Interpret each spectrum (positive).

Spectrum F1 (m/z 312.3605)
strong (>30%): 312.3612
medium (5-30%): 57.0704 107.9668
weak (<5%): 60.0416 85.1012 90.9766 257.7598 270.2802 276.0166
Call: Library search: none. No confident formula. Low-mass fragments fit 85.1012 C6H13+, 57.0704 C4H9+. RT = 17.4 min

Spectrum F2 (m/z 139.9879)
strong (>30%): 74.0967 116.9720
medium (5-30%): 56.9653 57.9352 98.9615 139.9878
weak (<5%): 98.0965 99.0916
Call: Probably not a sample metabolite as such: nickel adduct ion, NiC4H6N2+. RT = 17.3 min

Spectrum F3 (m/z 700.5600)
strong (>30%): 89.0597 [C4H9O2+] 133.0860 [C6H13O3+]
medium (5-30%): 57.0703 [C4H9+] 71.0858 [C5H11+] 73.0650 [C4H9O+] 85.1012 [C6H13+] 177.1121 [C8H17O4+]
weak (<5%): 117.0913 [C6H13O2+] 597.5273
Call: Tentatively CCCCCCCCCCCCCCCCOCCOCCOCCOCCOCCOCCOCCOCCOCCOCCO or a related isomer (C36H74O11, [M+NH4]+). Likely class: Organooxygen compounds. RT = 17.4 min.
Ranked candidates for C36H74O11 [M+NH4]+: CCCCCCCCCCCCCCCCOCCOCCOCCOCCOCCOCCOCCOCCOCCOCCO, p=50%; something else, p=50%

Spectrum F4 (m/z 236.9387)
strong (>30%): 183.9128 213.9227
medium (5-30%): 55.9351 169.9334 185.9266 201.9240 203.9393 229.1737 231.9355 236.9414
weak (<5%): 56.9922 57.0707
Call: Likely inorganic or metal-containing ion. RT = 17.4 min

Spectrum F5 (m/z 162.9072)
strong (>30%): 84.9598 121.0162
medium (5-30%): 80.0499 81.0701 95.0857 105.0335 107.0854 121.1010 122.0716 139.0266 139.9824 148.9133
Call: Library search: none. No confident formula. RT = 17.3 min

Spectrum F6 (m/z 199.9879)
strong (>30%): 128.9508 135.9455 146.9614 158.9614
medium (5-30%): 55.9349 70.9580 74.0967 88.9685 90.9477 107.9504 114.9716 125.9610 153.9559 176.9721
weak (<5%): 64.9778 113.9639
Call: Likely inorganic or metal-containing ion. RT = 17.3 min

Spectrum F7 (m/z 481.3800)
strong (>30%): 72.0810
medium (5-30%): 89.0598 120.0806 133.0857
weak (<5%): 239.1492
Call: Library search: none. No confident formula. Low-mass fragments fit 120.0806 C8H10N+, 89.0598 C4H9O2+, 72.0810 C4H10N+. Possible markers: 120.0806 (phenylalanine immonium), 89.0598 (polyethylene glycol unit). RT = 17.3 min

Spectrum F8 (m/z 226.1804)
strong (>30%): 81.0701 [C6H9+] 90.9767 95.0856 [C7H11+] 173.1326 [C13H17+ (2 H2O + NH3 lost)]
medium (5-30%): 67.0546 [C5H7+] 83.0858 [C6H11+] 93.0699 [C7H9+] 107.0856 [C8H11+] 114.9564 117.9799 121.1010 [C9H13+] 131.0857 [C10H11+ (C3H13NO2 lost)] 149.1327 [C11H17+ (C2H7NO2 lost)] 161.9697 163.1483 [C12H19+ (CH5NO2 lost)] 191.1433 [C13H19O+ (H2O + NH3 lost)] 209.1536 [C13H21O2+ (NH3 lost)] 226.1807 [C13H24NO2+ precursor]
Call: Ion formula C13H24NO2+; adduct and structure open. This ion alone may not settle the call. RT = 17.3 min

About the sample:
Mass spectrometer: Q-Exactive plus
Sample: run type: standard; dose: concentration level 1; method: MS1 resolution 17K, TOP8; material: NIH standard mixture
Dataset: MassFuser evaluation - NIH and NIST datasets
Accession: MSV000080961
